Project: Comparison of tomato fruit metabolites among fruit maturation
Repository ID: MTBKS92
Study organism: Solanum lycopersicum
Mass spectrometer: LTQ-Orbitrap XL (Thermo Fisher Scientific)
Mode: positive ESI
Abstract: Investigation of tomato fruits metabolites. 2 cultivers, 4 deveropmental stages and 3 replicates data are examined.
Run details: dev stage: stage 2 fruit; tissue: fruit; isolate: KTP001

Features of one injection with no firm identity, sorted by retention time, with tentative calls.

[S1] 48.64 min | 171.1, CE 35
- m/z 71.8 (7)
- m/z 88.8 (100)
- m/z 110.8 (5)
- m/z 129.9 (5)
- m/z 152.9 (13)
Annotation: Best ion formula, uncertain: C9H19N2O+. This spectrum alone may not be enough to confirm it.

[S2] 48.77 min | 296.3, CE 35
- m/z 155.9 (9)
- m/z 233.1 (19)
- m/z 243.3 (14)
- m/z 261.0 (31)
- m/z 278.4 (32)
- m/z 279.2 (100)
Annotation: Best ion formula, uncertain: C18H34NO2+. This spectrum alone may not be enough to confirm it.

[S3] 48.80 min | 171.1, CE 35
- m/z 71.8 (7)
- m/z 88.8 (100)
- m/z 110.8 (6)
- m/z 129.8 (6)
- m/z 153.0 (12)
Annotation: Best ion formula, uncertain: C9H19N2O+. This spectrum alone may not be enough to confirm it.

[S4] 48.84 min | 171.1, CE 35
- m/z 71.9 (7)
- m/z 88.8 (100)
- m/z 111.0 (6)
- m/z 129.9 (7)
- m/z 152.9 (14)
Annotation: Best ion formula, uncertain: C9H19N2O+. This spectrum alone may not be enough to confirm it.

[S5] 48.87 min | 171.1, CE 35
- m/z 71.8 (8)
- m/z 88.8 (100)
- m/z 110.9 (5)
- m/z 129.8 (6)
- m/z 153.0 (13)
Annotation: Best ion formula, uncertain: C9H19N2O+. This spectrum alone may not be enough to confirm it.

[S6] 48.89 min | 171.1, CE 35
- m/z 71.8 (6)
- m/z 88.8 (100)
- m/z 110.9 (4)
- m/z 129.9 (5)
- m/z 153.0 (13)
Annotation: Best ion formula, uncertain: C9H19N2O+. This spectrum alone may not be enough to confirm it.

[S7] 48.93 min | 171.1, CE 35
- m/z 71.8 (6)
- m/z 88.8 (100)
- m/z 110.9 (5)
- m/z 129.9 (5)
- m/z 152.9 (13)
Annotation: Best ion formula, uncertain: C9H19N2O+. This spectrum alone may not be enough to confirm it.

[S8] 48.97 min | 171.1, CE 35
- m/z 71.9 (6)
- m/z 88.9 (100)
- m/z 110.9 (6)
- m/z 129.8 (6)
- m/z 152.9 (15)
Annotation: Best ion formula, uncertain: C9H19N2O+. This spectrum alone may not be enough to confirm it.

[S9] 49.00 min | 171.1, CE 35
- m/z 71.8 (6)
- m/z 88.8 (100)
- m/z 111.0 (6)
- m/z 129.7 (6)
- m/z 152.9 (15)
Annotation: Best ion formula, uncertain: C9H19N2O+. This spectrum alone may not be enough to confirm it.

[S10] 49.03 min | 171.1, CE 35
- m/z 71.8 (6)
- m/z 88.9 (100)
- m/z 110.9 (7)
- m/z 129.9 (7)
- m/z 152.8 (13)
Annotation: Best ion formula, uncertain: C9H19N2O+. This spectrum alone may not be enough to confirm it.

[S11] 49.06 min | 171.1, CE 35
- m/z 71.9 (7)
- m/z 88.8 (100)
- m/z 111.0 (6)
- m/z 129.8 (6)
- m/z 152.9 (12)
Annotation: Best ion formula, uncertain: C9H19N2O+. This spectrum alone may not be enough to confirm it.

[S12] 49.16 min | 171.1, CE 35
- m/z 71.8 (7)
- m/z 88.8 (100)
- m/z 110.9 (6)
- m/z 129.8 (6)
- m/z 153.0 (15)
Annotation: Best ion formula, uncertain: C9H19N2O+. This spectrum alone may not be enough to confirm it.

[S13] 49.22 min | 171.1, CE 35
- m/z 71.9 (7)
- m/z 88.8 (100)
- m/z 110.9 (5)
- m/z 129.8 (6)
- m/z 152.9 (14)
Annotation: Best ion formula, uncertain: C9H19N2O+. This spectrum alone may not be enough to confirm it.

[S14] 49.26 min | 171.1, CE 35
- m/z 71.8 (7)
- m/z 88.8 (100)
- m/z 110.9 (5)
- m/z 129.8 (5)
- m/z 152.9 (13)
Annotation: Best ion formula, uncertain: C9H19N2O+. This spectrum alone may not be enough to confirm it.

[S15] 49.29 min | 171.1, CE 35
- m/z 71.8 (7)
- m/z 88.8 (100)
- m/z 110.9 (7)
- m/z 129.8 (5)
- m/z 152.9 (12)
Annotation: Best ion formula, uncertain: C9H19N2O+. This spectrum alone may not be enough to confirm it.

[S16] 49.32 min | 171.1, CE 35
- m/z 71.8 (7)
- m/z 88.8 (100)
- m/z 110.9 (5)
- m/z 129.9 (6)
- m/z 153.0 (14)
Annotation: Best ion formula, uncertain: C9H19N2O+. This spectrum alone may not be enough to confirm it.
